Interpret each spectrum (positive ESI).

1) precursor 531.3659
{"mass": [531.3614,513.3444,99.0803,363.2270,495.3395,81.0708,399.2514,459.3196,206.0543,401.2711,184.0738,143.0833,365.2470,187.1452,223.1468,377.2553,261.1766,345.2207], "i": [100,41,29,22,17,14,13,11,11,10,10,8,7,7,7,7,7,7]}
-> Low-mass fragments fit 81.0708 C6H9+. No confident formula. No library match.

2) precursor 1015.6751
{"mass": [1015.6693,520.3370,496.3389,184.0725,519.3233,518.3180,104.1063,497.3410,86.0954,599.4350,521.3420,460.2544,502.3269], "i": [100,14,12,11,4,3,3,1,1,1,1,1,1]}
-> Low-mass fragments fit 104.1063 C5H14NO+, 86.0954 C5H12N+. Possible markers: 104.1063 (choline). No confident formula. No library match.

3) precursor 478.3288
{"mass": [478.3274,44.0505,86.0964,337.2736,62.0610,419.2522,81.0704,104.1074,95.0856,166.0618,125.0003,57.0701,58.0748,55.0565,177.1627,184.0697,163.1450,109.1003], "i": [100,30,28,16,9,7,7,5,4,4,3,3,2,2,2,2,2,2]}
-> Best ion formula, uncertain: C24H49NO6P+. Class: Glycerophospholipids.
Annotated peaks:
44.0505 C2H6N+
57.0701 C4H9+
62.0610 C2H8NO+
81.0704 C6H9+
86.0964 C5H12N+
95.0856 C7H11+
104.1074 C5H14NO+
109.1003 C8H13+
125.0003 C2H6O4P+
166.0618 C5H13NO3P+
177.1627 C13H21+
337.2736 C21H37O3+ (C3H12NO3P lost)
419.2522 C21H40O6P+ (C3H9N lost)
478.3274 C24H49NO6P+ (precursor)

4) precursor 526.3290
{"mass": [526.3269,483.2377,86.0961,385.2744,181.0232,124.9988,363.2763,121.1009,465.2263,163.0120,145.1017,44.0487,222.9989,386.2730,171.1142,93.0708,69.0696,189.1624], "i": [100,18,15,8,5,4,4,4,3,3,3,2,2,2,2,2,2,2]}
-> Low-mass fragments fit 145.1017 C11H13+, 121.1009 C9H13+, 93.0708 C7H9+, 86.0961 C5H12N+, 69.0696 C5H9+, 44.0487 C2H6N+. No confident formula. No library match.

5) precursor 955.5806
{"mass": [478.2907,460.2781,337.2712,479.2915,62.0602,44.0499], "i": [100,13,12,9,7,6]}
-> Probably LPE 18:2, C23H44NO7P, as [2M+H]+. Another ion of the same compound would help confirm this.
Annotated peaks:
44.0499 C2H6N+
62.0602 C2H8NO+

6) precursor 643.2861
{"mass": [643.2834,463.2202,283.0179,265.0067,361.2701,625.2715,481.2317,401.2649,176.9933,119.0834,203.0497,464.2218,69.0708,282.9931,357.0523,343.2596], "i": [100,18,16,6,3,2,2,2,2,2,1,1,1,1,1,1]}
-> A weak lead: LPI 20:4, C29H49O12P, [M+Na]+.
Annotated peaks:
69.0708 C5H9+
265.0067 C6H11NaO8P+
283.0179 C6H13NaO9P+
343.2596 C21H36NaO2+
357.0523 C9H19NaO11P+
463.2202 C23H37NaO6P+ (C6H12O6 lost)
481.2317 C23H39NaO7P+ (C6H10O5 lost)
625.2715 C29H47NaO11P+ (H2O lost)
643.2834 C29H49NaO12P+ (precursor)

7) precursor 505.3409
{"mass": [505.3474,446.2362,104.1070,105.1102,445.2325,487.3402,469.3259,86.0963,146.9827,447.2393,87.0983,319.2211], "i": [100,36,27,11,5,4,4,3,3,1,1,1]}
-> Low-mass fragments fit 104.1070 C5H14NO+, 86.0963 C5H12N+. Possible markers: 104.1070 (choline). No confident formula. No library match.

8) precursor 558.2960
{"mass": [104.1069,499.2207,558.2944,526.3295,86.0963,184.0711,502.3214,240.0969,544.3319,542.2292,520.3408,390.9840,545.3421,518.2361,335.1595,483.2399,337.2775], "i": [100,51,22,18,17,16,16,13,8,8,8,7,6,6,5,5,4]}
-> Precursor loses C3H9N to 499.2207. Low-mass fragments fit 104.1069 C5H14NO+, 86.0963 C5H12N+. Possible markers: 104.1069 (choline). No confident formula. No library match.

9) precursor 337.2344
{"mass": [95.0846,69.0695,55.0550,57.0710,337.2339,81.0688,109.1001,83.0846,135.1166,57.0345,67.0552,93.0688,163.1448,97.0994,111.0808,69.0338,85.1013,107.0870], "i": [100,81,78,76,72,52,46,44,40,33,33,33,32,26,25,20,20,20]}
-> Best ion formula, uncertain: C18H34NaO4+.
Annotated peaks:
55.0550 C4H7+
57.0345 C3H5O+
57.0710 C4H9+
67.0552 C5H7+
69.0338 C4H5O+
69.0695 C5H9+
81.0688 C6H9+
83.0846 C6H11+
85.1013 C6H13+
93.0688 C7H9+
95.0846 C7H11+
109.1001 C8H13+
111.0808 C7H11O+
135.1166 C10H15+
337.2339 C18H34NaO4+ (precursor)

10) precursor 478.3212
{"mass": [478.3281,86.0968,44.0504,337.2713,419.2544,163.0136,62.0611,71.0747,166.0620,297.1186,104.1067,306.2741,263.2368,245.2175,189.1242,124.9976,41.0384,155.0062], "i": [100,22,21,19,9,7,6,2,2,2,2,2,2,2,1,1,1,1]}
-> Low-mass fragments fit 104.1067 C5H14NO+, 86.0968 C5H12N+, 62.0611 C2H8NO+, 44.0504 C2H6N+, 41.0384 C3H5+. Possible markers: 86.0968 (leucine or isoleucine immonium). No confident formula. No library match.

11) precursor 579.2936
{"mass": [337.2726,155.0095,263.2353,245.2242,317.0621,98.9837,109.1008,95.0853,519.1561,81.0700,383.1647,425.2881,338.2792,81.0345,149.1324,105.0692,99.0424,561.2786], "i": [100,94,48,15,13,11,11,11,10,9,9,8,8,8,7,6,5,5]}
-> Best ion formula, uncertain: C27H48O11P+.
Annotated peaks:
81.0345 C5H5O+
81.0700 C6H9+
95.0853 C7H11+
98.9837 H4O4P+
105.0692 C8H9+
109.1008 C8H13+
149.1324 C11H17+
155.0095 C3H8O5P+
245.2242 C18H29+
263.2353 C18H31O+
317.0621 C9H18O10P+
337.2726 C21H37O3+
425.2881 C24H41O6+ (C3H7O5P lost)
561.2786 C27H46O10P+ (H2O lost)

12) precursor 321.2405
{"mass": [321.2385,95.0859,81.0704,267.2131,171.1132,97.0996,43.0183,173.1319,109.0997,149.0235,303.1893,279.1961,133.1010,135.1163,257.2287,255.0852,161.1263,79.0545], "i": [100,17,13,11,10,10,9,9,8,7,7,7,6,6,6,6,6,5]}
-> Low-mass fragments fit 173.1319 C13H17+, 135.1163 C10H15+, 133.1010 C10H13+, 95.0859 C7H11+, 81.0704 C6H9+, 79.0545 C6H7+, 43.0183 C2H3O+. No confident formula. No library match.

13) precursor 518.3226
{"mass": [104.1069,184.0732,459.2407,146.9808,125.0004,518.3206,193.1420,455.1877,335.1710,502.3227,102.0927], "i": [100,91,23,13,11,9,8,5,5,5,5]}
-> Likely formula C26H48NO7P ([M+H]+, ion C26H49NO7P+).
Annotated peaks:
104.1069 C5H14NO+
125.0004 C2H6O4P+
184.0732 C5H15NO4P+
193.1420 C9H21O4+
518.3206 C26H49NO7P+ (precursor)

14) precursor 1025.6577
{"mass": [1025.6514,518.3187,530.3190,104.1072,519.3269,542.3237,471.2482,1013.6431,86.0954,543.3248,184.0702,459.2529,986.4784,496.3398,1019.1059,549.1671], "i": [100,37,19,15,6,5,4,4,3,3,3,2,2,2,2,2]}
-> Low-mass fragments fit 104.1072 C5H14NO+, 86.0954 C5H12N+. Possible markers: 104.1072 (choline). No confident formula. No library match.

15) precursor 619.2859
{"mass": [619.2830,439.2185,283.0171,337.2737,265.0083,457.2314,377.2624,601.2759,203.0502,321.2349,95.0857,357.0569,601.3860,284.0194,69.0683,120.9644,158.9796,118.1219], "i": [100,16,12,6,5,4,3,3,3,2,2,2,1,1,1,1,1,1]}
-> Ion formula C27H49NaO12P+; adduct and structure open.
Annotated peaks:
95.0857 C7H11+
337.2737 C21H37O3+
457.2314 C21H39NaO7P+ (C6H10O5 lost)
601.2759 C27H47NaO11P+ (H2O lost)
619.2830 C27H49NaO12P+ (precursor)

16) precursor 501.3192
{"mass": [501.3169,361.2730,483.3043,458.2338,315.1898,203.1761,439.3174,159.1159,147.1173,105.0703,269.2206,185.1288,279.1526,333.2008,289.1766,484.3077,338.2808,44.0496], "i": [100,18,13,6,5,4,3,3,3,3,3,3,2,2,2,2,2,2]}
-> Low-mass fragments fit 147.1173 C11H15+, 105.0703 C8H9+, 44.0496 C2H6N+. No confident formula. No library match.

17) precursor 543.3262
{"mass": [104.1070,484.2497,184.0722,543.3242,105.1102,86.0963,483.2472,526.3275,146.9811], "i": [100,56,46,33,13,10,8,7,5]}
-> Precursor loses C3H9N to 484.2497. Low-mass fragments fit 104.1070 C5H14NO+, 86.0963 C5H12N+. Possible markers: 104.1070 (choline). No confident formula. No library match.

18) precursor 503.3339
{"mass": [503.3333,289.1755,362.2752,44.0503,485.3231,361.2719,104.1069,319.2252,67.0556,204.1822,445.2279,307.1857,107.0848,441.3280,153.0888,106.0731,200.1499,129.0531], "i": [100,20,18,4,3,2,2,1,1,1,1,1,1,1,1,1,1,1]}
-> Precursor loses H2O to 485.3231. Low-mass fragments fit 107.0848 C8H11+, 104.1069 C5H14NO+, 44.0503 C2H6N+. No confident formula. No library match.

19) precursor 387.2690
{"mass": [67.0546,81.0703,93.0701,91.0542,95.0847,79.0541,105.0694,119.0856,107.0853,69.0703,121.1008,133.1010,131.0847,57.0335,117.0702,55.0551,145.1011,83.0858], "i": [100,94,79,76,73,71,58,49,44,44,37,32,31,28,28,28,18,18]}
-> Ranked ion formulas (unconfirmed): C28H35O+ 0.78. Assuming C28H35O+: fragment formulas: 145.1011 C11H13+, 133.1010 C10H13+, 131.0847 C10H11+, 121.1008 C9H13+, 119.0856 C9H11+, 117.0702 C9H9+, 107.0853 C8H11+, 105.0694 C8H9+, 95.0847 C7H11+, 93.0701 C7H9+, 91.0542 C7H7+, 83.0858 C6H11+, 81.0703 C6H9+, 79.0541 C6H7+, 69.0703 C5H9+, 67.0546 C5H7+, 57.0335 C3H5O+, 55.0551 C4H7+. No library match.

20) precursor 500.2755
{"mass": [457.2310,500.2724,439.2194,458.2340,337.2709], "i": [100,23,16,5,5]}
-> A weak lead: LPE 18:2, C23H44NO7P, [M+Na]+.
Annotated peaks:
439.2194 C21H37NaO6P+ (C2H7NO lost)
457.2310 C21H39NaO7P+ (C2H5N lost)
500.2724 C23H44NNaO7P+ (precursor)

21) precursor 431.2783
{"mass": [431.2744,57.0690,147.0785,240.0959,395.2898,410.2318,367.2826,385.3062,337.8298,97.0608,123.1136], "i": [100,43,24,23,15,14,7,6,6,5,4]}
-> Low-mass fragments fit 57.0690 C4H9+. Ranked ion formulas (unconfirmed): C24H40NaO5+ 0.12. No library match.

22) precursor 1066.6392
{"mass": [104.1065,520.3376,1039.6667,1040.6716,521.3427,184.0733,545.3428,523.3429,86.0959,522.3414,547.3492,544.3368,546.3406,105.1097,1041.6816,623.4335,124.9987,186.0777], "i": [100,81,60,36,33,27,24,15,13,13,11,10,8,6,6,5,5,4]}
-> Low-mass fragments fit 104.1065 C5H14NO+, 86.0959 C5H12N+. Possible markers: 104.1065 (choline). No confident formula. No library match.

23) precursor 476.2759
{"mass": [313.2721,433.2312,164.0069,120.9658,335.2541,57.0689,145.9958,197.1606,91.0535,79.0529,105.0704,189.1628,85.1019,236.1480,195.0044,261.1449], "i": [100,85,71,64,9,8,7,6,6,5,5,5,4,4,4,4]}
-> Likely formula C21H44NO7P ([M+Na]+, ion C21H44NNaO7P+).
Annotated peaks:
57.0689 C4H9+
85.1019 C6H13+
91.0535 C7H7+
105.0704 C8H9+
164.0069 C2H8NNaO4P+
189.1628 C14H21+
313.2721 C19H37O3+ (C2H7NNaO4P lost)
335.2541 C19H36NaO3+ (C2H8NO4P lost)
433.2312 C19H39NaO7P+ (C2H5N lost)

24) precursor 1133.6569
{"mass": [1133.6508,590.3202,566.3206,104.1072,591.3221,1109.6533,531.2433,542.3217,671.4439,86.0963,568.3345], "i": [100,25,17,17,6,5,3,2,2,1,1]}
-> Low-mass fragments fit 104.1072 C5H14NO+, 86.0963 C5H12N+. Possible markers: 104.1072 (choline). No confident formula. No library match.

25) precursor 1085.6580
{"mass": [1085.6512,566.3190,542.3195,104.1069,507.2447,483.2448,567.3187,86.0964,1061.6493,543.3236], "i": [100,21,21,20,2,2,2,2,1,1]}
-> Low-mass fragments fit 104.1069 C5H14NO+, 86.0964 C5H12N+. Possible markers: 104.1069 (choline). No confident formula. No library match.

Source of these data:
Species: Homo sapiens
Mass spectrometer: 6545 Q-TOF LC/MS
Study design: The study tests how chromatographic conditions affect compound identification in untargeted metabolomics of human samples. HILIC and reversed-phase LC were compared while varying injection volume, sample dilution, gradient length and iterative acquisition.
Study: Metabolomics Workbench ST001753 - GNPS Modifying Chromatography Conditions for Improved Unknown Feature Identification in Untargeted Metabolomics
